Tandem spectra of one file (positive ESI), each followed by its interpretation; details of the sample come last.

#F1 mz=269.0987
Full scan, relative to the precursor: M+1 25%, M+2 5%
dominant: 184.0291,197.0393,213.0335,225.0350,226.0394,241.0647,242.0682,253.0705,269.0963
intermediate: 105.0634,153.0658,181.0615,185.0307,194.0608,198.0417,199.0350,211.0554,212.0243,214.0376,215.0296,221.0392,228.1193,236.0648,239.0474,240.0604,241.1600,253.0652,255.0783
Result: [M+H]+ of C17H16OS; best candidate, uncertain: 2,4-Diethyl-thioxanthen-9-one, CCc1cc(CC)c2sc3ccccc3c(=O)c2c1. This scan alone may not settle the call. Confidence 0.59. RT 843 s. Energy setting: 15.
Peaks:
197.0393 = C13H9S+ (C4H8O lost)
211.0554 = C14H11S+ (C3H6O lost)
213.0335 = C13H9OS+ (C4H8 lost)
221.0392 = C15H9S+ (C2H8O lost)
225.0350 = C14H9OS+ (C3H8 lost)
241.0647 = C15H13OS+ (C2H4 lost)
253.0652 = C16H13OS+ (CH4 lost)
269.0963 = precursor
Chance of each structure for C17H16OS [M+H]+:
2,4-Diethyl-thioxanthen-9-one, CCc1cc(CC)c2sc3ccccc3c(=O)c2c1: 59%
something else: 41%

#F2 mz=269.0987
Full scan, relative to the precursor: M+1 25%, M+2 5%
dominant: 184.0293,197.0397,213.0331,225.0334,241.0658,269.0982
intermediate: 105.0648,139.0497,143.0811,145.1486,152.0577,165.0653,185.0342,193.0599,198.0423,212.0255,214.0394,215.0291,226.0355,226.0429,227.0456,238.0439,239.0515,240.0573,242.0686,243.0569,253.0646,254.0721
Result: Best ion formula, uncertain: C17H17OS+. This scan alone may not settle the call. RT 844 s. Energy setting: 15.

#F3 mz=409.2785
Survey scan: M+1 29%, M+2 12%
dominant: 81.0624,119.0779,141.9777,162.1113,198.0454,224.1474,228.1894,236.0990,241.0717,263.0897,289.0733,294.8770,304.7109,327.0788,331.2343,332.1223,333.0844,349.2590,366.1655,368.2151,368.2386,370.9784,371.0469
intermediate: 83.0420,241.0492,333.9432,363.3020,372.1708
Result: Neutral losses: C2H4O2 to 349.2590, C6H6 to 331.2343. RT 845 s. Energy setting: 15.

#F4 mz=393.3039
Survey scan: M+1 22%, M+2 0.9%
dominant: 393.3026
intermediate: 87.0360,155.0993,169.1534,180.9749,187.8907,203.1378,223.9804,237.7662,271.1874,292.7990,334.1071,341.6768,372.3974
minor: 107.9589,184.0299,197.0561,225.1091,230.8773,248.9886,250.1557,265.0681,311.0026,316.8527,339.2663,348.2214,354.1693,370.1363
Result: Unassigned. RT 845 s. Energy setting: 15.

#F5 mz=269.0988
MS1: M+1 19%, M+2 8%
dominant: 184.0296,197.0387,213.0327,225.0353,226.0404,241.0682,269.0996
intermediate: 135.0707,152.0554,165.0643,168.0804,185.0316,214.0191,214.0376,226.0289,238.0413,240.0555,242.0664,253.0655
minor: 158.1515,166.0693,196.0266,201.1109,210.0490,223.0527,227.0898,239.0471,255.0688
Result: Best ion formula, uncertain: C17H17OS+. This scan alone may not settle the call. Much of the strong signal is not assigned to this ion. RT 845 s. Energy setting: 15.

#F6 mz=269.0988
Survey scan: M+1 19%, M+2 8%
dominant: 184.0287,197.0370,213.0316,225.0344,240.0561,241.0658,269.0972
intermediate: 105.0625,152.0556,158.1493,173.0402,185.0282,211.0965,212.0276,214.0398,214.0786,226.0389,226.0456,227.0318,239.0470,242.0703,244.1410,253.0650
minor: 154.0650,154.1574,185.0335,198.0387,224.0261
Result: Best ion formula, uncertain: C17H17OS+. This scan alone may not settle the call. RT 846 s. Energy setting: 15.

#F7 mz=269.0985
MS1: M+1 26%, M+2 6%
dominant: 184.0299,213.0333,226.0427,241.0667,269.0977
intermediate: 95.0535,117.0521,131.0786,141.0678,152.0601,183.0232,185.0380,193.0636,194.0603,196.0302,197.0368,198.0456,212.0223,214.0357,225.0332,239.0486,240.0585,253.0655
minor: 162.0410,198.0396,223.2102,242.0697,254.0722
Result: The ion is C17H17OS+. This scan alone may not settle the call. RT 847 s. Energy setting: 15.

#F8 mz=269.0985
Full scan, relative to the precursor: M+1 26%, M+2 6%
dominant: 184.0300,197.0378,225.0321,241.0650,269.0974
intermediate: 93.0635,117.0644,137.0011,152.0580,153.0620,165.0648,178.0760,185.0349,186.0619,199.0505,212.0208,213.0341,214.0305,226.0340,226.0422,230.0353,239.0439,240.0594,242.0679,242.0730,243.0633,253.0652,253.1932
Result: Best ion formula, uncertain: C17H17OS+. This scan alone may not settle the call. RT 848 s. Energy setting: 15.

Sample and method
Instrument: Waters SYNAPT G2-S
